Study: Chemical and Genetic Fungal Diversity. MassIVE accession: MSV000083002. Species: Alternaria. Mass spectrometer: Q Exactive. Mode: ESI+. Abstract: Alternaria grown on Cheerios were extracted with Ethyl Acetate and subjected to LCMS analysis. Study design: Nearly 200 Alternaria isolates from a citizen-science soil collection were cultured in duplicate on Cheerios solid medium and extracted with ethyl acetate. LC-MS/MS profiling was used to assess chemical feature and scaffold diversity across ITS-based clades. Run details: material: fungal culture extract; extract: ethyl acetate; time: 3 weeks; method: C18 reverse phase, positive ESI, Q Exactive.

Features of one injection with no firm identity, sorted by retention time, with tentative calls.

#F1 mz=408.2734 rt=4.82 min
74.0963	100	C4H12N+
142.0496	24	C6H8NO3+
335.1839	23	C19H27O5+ loss of C4H11N
109.1010	21	C8H13+
372.2543	19
72.0443	16	C3H6NO+
69.0698	15	C5H9+
114.0547	13	C5H8NO2+
123.0438	10	C7H7O2+
107.0853	10	C8H11+
119.0853	10	C9H11+
390.2609	9
81.0697	9	C6H9+
133.1008	9	C10H13+
145.1011	9	C11H13+
95.0853	9	C7H11+
121.1009	9	C9H13+
95.0490	8	C6H7O+
147.1165	8	C11H15+
85.0282	8	C4H5O2+
163.1116	7	C11H15O+
111.1166	7	C8H15+
161.0958	6	C11H13O+
93.0696	6	C7H9+
157.1009	6	C12H13+
105.0697	6	C8H9+
67.0543	6	C5H7+
175.1115	6	C12H15O+
189.1637	6	C14H21+
187.1475	6	C14H19+
135.0801	5	C9H11O+
123.0802	5	C8H11O+
267.1736	5
159.1163	5	C12H15+
391.2615	5
317.1727	5
ID: Ion formula C23H38NO5+; adduct and structure open. This scan alone may not settle the call. (p = 0.94)

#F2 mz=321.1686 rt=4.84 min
321.1693	100	C18H25O5+ (precursor)
231.0646	90
163.1113	88	C11H15O+ loss of C7H10O4
303.1587	77	C18H23O4+ loss of H2O
285.1480	69	C18H21O3+ loss of 2 H2O
123.0437	67	C7H7O2+ loss of C11H18O3
181.1219	54	C11H17O2+ loss of C7H8O3
267.1373	51	C18H19O2+ loss of 3 H2O
95.0489	45	C6H7O+
161.0957	42	C11H13O+ loss of C7H12O4
137.0594	38	C8H9O2+ loss of C10H16O3
121.1009	37	C9H13+
85.0646	33	C5H9O+
277.0699	33
257.1529	33	C17H21O2+ loss of CH2O2 + H2O
145.1008	32	C11H13+ loss of C7H12O5
303.0496	29
141.0543	28	C7H9O3+ loss of C11H16O2
109.0646	21	C7H9O+
239.1426	21	C17H19O+ loss of CH6O4
253.1581	21
175.1112	20	C12H15O+ loss of C6H10O4
119.0853	19	C9H11+
149.1321	19	C11H17+ loss of C7H8O5
271.1687	18
147.1164	17	C11H15+ loss of C7H10O5
225.1272	15	C16H17O+ loss of C2H8O4
155.0699	15	C8H11O3+ loss of C10H14O2
243.1373	15	C16H19O2+ loss of C2H6O3
249.1271	15	C18H17O+ loss of H8O4
81.0697	14	C6H9+
93.0697	14	C7H9+
179.1063	13	C11H15O2+ loss of C7H10O3
133.1009	13	C10H13+ loss of C8H12O5
107.0852	13	C8H11+
121.0646	12	C8H9O+
ID: Likely formula C18H24O5 ([M+H]+, ion C18H25O5+). (p = 0.92).
Possible structures for C18H24O5 [M+H]+ (probability): CC12CCC3C(CCC4(O)C(O)C(=O)C=CC34O)C1CCC2=O (4%) | Tricycloalternarene L, CC(CCC(=O)O)C1=CCC2(C)OC3=C(CC12)C(=O)CCC3O (3%) | Tricycloalternarene a, CC(CCC(=O)O)C1=CCC2(C)OC3=C(CC12)C(=O)C(O)CC3 (3%) | not listed (90%)

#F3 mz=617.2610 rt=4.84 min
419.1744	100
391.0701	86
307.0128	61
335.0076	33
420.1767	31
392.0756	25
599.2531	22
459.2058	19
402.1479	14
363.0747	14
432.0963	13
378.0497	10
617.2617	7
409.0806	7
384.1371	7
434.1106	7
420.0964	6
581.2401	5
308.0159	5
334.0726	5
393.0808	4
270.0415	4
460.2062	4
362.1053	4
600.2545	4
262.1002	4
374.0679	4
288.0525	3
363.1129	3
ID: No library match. Candidate ion formulas, none certain: C36H38N2NaO6+ (92% of fragment height).

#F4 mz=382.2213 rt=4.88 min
382.2213	100	C20H32NO6+ (precursor)
198.1120	46	C10H16NO3+ loss of C10H16O3
153.0906	14	C9H13O2+
226.1066	10	C11H16NO4+ loss of C9H16O2
154.0494	8	C7H8NO3+
95.0853	8	C7H11+
250.1067	7	C13H16NO4+ loss of C7H16O2
181.0854	6	C10H13O3+
180.1014	5	C10H14NO2+
224.1276	5	C12H18NO3+ loss of C8H14O3
55.0544	4	C4H7+
142.0495	4	C6H8NO3+
71.0127	4	C3H3O2+
69.0698	4	C5H9+
93.0697	3	C7H9+
156.1015	3	C8H14NO2+
81.0697	3	C6H9+
125.0230	3	C6H5O3+
210.1124	3	C11H16NO3+ loss of C9H16O3
125.0593	3	C7H9O2+
236.1274	3	C13H18NO3+ loss of C7H14O3
240.1222	3	C12H18NO4+ loss of C8H14O2
83.0490	3	C5H7O+
67.0542	3	C5H7+
264.1226	3	C14H18NO4+ loss of C6H14O2
79.0540	3	C6H7+
168.0649	3	C8H10NO3+
85.0282	3	C4H5O2+
199.1153	3
243.1355	3
139.1113	3	C9H15O+
139.0387	2	C7H7O3+
121.1008	2	C9H13+
107.0853	2	C8H11+
83.0853	2	C6H11+
123.0438	2	C7H7O2+
ID: Ion formula probably C20H32NO6+. This scan alone may not settle the call. (p = 0.70)

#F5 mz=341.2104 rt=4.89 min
168.1015	100
341.2098	76	C22H29O3+ (precursor)
145.1009	43	C11H13+ loss of C11H16O3
187.1477	41	C14H19+ loss of C8H10O3
95.0489	41	C6H7O+
123.0437	37	C7H7O2+
278.0495	27
182.1173	24
107.0853	22	C8H11+
281.1895	19	C20H25O+ loss of C2H4O2
185.1320	19	C14H17+ loss of C8H12O3
319.0756	15
155.0699	15	C8H11O3+ loss of C14H18
266.0804	14
81.0697	14	C6H9+
225.1269	14	C16H17O+ loss of C6H12O2
157.1008	13	C12H13+ loss of C10H16O3
309.1840	13	C21H25O2+ loss of CH4O
291.1735	13	C21H23O+ loss of CH6O2
159.1163	12	C12H15+ loss of C10H14O3
285.1477	12	C18H21O3+ loss of C4H8
199.1476	12	C15H19+ loss of C7H10O3
253.1219	10	C17H17O2+ loss of C5H12O
197.1320	10	C15H17+ loss of C7H12O3
114.0546	10
97.0646	9	C6H9O+
125.0594	9	C7H9O2+
131.0852	9	C10H11+
95.0853	9	C7H11+
186.1395	9
143.0853	8	C11H11+ loss of C11H18O3
109.1010	8	C8H13+
171.1163	8	C13H15+ loss of C9H14O3
207.1165	8	C16H15+ loss of C6H14O3
211.1115	7	C15H15O+ loss of C7H14O2
183.1170	7	C14H15+ loss of C8H14O3
ID: Ion formula C22H29O3+; adduct and structure open. (p = 1.00)

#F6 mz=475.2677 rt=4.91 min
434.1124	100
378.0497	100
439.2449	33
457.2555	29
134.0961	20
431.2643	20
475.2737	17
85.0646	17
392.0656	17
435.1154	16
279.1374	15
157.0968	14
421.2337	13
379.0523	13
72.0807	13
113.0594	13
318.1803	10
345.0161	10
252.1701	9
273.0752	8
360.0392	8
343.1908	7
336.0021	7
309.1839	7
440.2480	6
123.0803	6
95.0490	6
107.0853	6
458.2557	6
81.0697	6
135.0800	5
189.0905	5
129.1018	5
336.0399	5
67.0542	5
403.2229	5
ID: Ion formula probably C27H39O7+. Some main peaks are unassigned, so the spectrum may be mixed.

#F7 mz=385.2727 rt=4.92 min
385.2725	100	C25H37O3+ (precursor)
367.2619	67	C25H35O2+ loss of H2O
168.1014	56
169.1049	36
349.2516	29	C25H33O+ loss of 2 H2O
95.0853	28	C7H11+
231.1373	25	C15H19O2+ loss of C10H18O
107.0853	25	C8H11+
135.1165	24	C10H15+
121.1009	21	C9H13+
147.1164	18	C11H15+
81.0697	18	C6H9+
215.1788	18	C16H23+ loss of C9H14O3
109.1009	17	C8H13+
93.0697	16	C7H9+
119.0852	16	C9H11+
213.1270	16	C15H17O+ loss of C10H20O2
185.1320	15	C14H17+
245.1510	15
201.1632	14	C15H21+ loss of C10H16O3
159.1164	14	C12H15+
133.1008	13	C10H13+
149.1321	12	C11H17+
337.2515	12	C24H33O+ loss of CH4O2
321.2565	12	C24H33+ loss of CH2O2 + H2O
163.1476	12	C12H19+
161.1321	11	C12H17+
368.2652	11
151.0749	11	C9H11O2+
105.0697	10	C8H9+
145.1008	10	C11H13+
343.1722	10
227.1411	10
173.1320	10	C13H17+
339.2671	9	C24H35O+ loss of CH2O2
123.1165	9	C9H15+
ID: Tentatively terpestacin, CC1=CCC2(C)C(=O)C(O)=C(C(C)CO)C2CC=C(C)C(O)CCC(C)=CCC1 (C25H38O4, [M+H-H2O]+). (p = 0.58).
Possible structures (probability): terpestacin, CC1=CCC2(C)C(=O)C(O)=C(C(C)CO)C2CC=C(C)C(O)CCC(C)=CCC1 as [M+H-H2O]+ (58%) | C=C(C)C1CCC2(C)CCC3(C)CC4C(C(=O)C(O)C4C)C(C=O)=CCC3C12 as [M+H]+ (3%) | not listed (39%)

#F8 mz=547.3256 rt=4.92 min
385.2726	100	C25H37O3+ loss of C6H10O5
367.2620	53	C25H35O2+ loss of C6H12O6
425.2671	28	C27H37O4+ loss of C4H10O4
95.0853	27	C7H11+
107.0853	25	C8H11+
135.1165	21	C10H15+
147.1164	21	C11H15+
81.0697	20	C6H9+
121.1009	20	C9H13+
407.2565	20
109.1010	19	C8H13+
85.0646	18	C5H9O+
349.2516	17	C25H33O+ loss of C6H14O7
85.0282	17	C4H5O2+
201.1632	16	C15H21+
123.0801	15	C8H11O+
133.1008	15	C10H13+
386.2754	15
93.0697	15	C7H9+
119.0852	14	C9H11+
159.1163	13	C12H15+
149.1321	13	C11H17+
231.1373	13	C15H19O2+
151.0750	12	C9H11O2+
105.0696	12	C8H9+
215.1786	12	C16H23+
185.1322	12	C14H17+
145.1007	12	C11H13+
161.1318	11	C12H17+
163.1476	11	C12H19+
123.1164	10	C9H15+
283.1687	10	C19H23O2+
313.2153	10	C21H29O2+
311.2000	10	C21H27O2+
173.1321	9	C13H17+
337.2146	9	C23H29O2+
ID: Likely formula C31H46O8 ([M+H]+, ion C31H47O8+). This scan alone may not settle the call. (p = 0.79)
